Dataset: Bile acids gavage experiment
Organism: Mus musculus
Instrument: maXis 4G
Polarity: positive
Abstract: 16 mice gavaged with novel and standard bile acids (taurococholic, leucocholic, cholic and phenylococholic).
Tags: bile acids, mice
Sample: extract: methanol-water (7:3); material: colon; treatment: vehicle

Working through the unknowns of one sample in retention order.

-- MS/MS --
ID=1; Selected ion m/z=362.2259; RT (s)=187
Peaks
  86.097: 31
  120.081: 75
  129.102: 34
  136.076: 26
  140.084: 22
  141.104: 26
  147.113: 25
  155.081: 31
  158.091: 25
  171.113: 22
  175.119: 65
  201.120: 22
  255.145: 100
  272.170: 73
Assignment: By mass alone: 147.113 C6H15N2O2+, 129.102 C6H13N2O+, 120.081 C8H10N+, 86.097 C5H12N+. Commonly read as 120.081 (phenylalanine immonium), 86.097 (leucine or isoleucine immonium), though other structures fit.

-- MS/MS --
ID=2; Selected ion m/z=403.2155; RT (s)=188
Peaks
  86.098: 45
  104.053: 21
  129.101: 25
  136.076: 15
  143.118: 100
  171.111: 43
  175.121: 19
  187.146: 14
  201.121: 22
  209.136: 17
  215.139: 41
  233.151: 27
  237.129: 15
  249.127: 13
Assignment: Best ion formula, uncertain: C17H31N4O7+.

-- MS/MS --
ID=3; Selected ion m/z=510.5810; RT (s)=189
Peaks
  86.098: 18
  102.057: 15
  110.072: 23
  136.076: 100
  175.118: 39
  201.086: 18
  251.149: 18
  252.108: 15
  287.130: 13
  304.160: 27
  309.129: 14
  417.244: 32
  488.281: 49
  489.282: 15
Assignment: No annotation.

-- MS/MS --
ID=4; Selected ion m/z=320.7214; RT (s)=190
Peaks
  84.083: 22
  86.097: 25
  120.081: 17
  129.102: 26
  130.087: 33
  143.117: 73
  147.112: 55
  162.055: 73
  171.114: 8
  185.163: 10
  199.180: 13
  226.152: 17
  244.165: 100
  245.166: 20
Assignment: By mass alone: 120.081 C8H10N+, 86.097 C5H12N+. Commonly read as 120.081 (phenylalanine immonium), 86.097 (leucine or isoleucine immonium), though other structures fit.

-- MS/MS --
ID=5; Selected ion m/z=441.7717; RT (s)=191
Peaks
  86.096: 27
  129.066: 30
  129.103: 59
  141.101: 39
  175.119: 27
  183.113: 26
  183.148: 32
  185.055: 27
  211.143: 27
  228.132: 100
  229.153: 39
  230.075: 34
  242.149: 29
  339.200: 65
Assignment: By mass alone: 129.103 C6H13N2O+, 86.096 C5H12N+. Commonly read as 86.096 (leucine or isoleucine immonium), though other structures fit.

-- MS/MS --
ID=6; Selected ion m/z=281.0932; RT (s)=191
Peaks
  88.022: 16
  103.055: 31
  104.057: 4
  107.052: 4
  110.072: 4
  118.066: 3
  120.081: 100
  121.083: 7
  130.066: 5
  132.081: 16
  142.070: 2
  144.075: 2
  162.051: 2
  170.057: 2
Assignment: Tentatively 3-phenyl-2-(1,3-thiazolidine-4-carbonylamino)propanoic acid, O=C(O)C(Cc1ccccc1)NC(=O)C1CSCN1 or a related isomer (C13H16N2O3S, [M+H]+). Class: Carboxylic acids and derivatives. A better scan would help confirm this.
Possible structures for C13H16N2O3S [M+H]+ (probability): 3-phenyl-2-(1,3-thiazolidine-4-carbonylamino)propanoic acid, O=C(O)C(Cc1ccccc1)NC(=O)C1CSCN1 65% | something else 35%
Annotated peaks: 88.022 = C3H6NS+ | 120.081 = C8H10N+ | 130.066 = C9H8N+ | 132.081 = C9H10N+

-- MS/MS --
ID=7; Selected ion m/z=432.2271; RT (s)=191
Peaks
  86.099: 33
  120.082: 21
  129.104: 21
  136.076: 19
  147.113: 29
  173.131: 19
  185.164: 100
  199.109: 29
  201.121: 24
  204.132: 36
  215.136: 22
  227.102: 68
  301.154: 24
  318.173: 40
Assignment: By mass alone: 147.113 C6H15N2O2+, 136.076 C8H10NO+, 120.082 C8H10N+. Commonly read as 136.076 (tyrosine immonium), 120.082 (phenylalanine immonium), though other structures fit.

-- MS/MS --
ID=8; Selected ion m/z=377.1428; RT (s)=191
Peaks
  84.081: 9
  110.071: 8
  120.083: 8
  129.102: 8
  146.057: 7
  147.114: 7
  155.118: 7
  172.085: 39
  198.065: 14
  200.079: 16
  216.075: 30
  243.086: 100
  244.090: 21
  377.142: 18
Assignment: [M+H]+ of C17H20N4O6, probably Riboflavin, Cc1cc2nc3c(=O)[nH]c(=O)nc-3n(CC(O)C(O)C(O)CO)c2cc1C. Class: Pteridines and derivatives.
Possible structures for C17H20N4O6 [M+H]+ (probability): Riboflavin, Cc1cc2nc3c(=O)[nH]c(=O)nc-3n(CC(O)C(O)C(O)CO)c2cc1C 86% | something else 14%
Annotated peaks: 84.081 = C5H10N+ | 110.071 = C5H8N3+ | 129.102 = C6H13N2O+ | 155.118 = C8H15N2O+ | 198.065 = C11H8N3O+ | 200.079 = C8H12N2O4+• | 216.075 = C8H12N2O5+• | 377.142 = C17H21N4O6+ (precursor)

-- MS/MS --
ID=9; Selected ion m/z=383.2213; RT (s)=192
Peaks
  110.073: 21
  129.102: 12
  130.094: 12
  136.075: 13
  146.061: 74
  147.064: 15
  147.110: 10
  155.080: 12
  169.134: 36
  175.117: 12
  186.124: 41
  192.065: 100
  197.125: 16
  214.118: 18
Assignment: By mass alone: 169.134 C9H17N2O+.

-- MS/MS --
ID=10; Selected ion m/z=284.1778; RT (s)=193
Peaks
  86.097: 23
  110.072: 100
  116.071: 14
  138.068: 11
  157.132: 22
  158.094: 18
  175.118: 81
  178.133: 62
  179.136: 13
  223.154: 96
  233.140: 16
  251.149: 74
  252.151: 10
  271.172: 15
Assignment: By mass alone: 86.097 C5H12N+. Commonly read as 86.097 (leucine or isoleucine immonium), though other structures fit.

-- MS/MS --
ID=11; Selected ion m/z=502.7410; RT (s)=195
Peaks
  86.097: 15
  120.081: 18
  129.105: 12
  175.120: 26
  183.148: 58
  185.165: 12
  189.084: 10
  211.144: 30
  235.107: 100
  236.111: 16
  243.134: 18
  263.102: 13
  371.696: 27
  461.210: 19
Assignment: By mass alone: 120.081 C8H10N+, 86.097 C5H12N+. Commonly read as 120.081 (phenylalanine immonium), 86.097 (leucine or isoleucine immonium), though other structures fit.

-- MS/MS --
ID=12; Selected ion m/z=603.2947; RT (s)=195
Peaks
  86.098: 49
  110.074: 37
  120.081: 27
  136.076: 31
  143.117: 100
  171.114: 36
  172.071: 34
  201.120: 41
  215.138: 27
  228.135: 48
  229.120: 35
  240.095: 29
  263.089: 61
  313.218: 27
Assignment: By mass alone: 136.076 C8H10NO+, 120.081 C8H10N+. Commonly read as 136.076 (tyrosine immonium), 120.081 (phenylalanine immonium), though other structures fit.

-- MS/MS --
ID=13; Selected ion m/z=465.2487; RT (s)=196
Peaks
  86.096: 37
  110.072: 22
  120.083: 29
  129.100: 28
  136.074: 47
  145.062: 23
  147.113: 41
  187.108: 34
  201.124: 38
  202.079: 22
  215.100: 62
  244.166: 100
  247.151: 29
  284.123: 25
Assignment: By mass alone: 147.113 C6H15N2O2+, 86.096 C5H12N+. Commonly read as 86.096 (leucine or isoleucine immonium), though other structures fit.

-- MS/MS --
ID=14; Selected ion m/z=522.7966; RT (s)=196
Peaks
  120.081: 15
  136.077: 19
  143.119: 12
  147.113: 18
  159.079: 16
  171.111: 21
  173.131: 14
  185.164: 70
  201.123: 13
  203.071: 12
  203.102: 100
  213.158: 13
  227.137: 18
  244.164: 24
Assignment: By mass alone: 120.081 C8H10N+. Commonly read as 120.081 (phenylalanine immonium), though other structures fit.

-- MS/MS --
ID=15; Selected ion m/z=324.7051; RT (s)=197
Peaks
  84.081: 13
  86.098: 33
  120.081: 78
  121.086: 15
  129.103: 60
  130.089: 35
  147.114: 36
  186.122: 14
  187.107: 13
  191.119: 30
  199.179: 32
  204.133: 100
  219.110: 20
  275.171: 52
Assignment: By mass alone: 120.081 C8H10N+, 84.081 C5H10N+. Commonly read as 120.081 (phenylalanine immonium), though other structures fit.

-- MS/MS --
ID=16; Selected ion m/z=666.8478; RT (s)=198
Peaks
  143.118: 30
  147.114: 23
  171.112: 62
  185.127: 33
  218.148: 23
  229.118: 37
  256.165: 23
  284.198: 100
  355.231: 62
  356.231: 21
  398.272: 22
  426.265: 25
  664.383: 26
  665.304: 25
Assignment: By mass alone: 143.118 C7H15N2O+.

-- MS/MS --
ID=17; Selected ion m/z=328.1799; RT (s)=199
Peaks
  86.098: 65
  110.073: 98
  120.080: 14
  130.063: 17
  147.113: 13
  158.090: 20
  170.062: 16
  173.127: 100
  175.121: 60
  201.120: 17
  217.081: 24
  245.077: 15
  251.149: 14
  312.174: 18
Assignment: By mass alone: 147.113 C6H15N2O2+.

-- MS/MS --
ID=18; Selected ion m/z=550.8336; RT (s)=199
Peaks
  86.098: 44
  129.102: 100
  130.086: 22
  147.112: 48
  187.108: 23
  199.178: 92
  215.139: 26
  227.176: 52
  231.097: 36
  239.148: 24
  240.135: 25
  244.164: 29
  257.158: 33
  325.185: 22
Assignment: By mass alone: 147.112 C6H15N2O2+.

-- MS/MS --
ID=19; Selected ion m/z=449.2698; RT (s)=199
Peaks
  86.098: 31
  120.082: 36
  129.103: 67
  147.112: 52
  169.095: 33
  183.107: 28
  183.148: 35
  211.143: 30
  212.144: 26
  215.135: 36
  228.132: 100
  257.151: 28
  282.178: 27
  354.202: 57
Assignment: By mass alone: 147.112 C6H15N2O2+, 120.082 C8H10N+. Commonly read as 120.082 (phenylalanine immonium), though other structures fit.

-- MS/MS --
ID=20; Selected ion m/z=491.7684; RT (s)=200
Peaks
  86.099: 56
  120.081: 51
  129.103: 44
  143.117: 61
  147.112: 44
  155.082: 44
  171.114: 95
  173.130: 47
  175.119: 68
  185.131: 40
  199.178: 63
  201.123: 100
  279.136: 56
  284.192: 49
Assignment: By mass alone: 147.112 C6H15N2O2+, 120.081 C8H10N+. Commonly read as 120.081 (phenylalanine immonium), though other structures fit.

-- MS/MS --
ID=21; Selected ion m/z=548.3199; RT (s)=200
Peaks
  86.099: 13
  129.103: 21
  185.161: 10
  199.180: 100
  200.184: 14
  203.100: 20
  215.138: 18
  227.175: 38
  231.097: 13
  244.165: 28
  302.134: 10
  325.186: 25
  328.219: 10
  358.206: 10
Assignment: By mass alone: 129.103 C6H13N2O+.

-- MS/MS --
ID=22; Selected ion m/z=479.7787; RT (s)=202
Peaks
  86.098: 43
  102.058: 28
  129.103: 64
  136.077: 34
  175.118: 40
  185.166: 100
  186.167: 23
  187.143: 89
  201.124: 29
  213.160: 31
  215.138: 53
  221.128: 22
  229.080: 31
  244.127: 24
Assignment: By mass alone: 136.077 C8H10NO+, 129.103 C6H13N2O+. Commonly read as 136.077 (tyrosine immonium), though other structures fit.

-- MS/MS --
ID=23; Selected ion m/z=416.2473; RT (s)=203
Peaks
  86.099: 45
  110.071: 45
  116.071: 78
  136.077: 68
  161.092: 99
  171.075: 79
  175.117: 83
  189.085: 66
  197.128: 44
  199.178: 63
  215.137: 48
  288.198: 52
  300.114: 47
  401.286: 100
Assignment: By mass alone: 161.092 C6H13N2O3+, 116.071 C5H10NO2+, 110.071 C5H8N3+. Commonly read as 110.071 (histidine immonium), though other structures fit.

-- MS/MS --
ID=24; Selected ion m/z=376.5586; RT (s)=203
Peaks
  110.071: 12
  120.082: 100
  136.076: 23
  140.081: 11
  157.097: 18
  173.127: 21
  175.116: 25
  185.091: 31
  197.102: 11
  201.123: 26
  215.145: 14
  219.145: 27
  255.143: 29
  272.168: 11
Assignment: By mass alone: 157.097 C7H13N2O2+.

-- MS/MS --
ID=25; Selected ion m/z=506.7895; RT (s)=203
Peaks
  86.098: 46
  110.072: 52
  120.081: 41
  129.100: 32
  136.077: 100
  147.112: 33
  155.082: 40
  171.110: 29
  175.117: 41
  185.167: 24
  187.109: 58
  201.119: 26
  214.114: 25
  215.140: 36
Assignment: By mass alone: 136.077 C8H10NO+, 120.081 C8H10N+. Commonly read as 136.077 (tyrosine immonium), 120.081 (phenylalanine immonium), though other structures fit.

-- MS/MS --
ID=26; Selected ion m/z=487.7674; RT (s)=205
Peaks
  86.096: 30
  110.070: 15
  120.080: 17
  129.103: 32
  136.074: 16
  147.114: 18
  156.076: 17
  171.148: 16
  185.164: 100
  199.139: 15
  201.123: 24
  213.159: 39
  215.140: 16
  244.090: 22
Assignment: By mass alone: 129.103 C6H13N2O+, 120.080 C8H10N+, 86.096 C5H12N+. Commonly read as 120.080 (phenylalanine immonium), 86.096 (leucine or isoleucine immonium), though other structures fit.

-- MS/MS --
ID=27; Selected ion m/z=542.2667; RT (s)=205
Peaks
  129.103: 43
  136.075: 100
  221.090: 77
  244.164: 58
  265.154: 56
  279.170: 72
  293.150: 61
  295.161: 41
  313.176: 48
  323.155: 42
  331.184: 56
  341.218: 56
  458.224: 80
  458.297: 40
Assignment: C25H40N3O10+; most likely C25H39N3O10 as [M+H]+. No structure assigned. A better scan would help confirm this.
Possible structures for C25H39N3O10 [M+H]+ (probability): CC(C)CC(NC(=O)C(NCC(=O)C(O)C(O)C(O)CO)C(C)O)C(=O)NC(Cc1ccccc1)C(=O)O (in silico) 15% | something else 85%
Annotated peaks: 129.103 = C6H13N2O+ | 136.075 = C8H10NO+ | 265.154 = C14H21N2O3+ | 279.170 = C15H23N2O3+ | 293.150 = C15H21N2O4+ | 313.176 = C15H25N2O5+ | 341.218 = C15H33O8+ | 458.224 = C21H34N2O9+•

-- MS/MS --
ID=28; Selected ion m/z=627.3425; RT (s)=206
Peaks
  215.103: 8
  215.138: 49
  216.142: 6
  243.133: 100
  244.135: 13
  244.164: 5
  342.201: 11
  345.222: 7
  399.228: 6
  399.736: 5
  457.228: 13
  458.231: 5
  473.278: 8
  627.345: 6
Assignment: Best ion formula, uncertain: C32H47N6O7+. This spectrum alone may not be enough to confirm it.
Possible structures for C32H46N6O7 [M+H]+ (probability): Isoleucine, L-prolyl-phenylalanyl-prolylglycyl-prolyl-, CCC(C)C(NC(=O)C1CCCN1C(=O)CNC(=O)C1CCCN1C(=O)C(Cc1ccccc1)NC(=O)C1CCCN1)C(=O)O 17% | something else 83%
Annotated peaks: 215.138 = C10H19N2O3+ | 345.222 = C25H29O+ | 399.228 = C23H31N2O4+ | 627.345 = C32H47N6O7+ (precursor)

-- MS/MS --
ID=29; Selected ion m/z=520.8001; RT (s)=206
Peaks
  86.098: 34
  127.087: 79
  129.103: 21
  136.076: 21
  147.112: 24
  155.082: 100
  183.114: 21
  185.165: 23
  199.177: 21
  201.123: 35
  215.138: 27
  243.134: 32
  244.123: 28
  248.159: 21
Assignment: By mass alone: 129.103 C6H13N2O+, 127.087 C6H11N2O+.
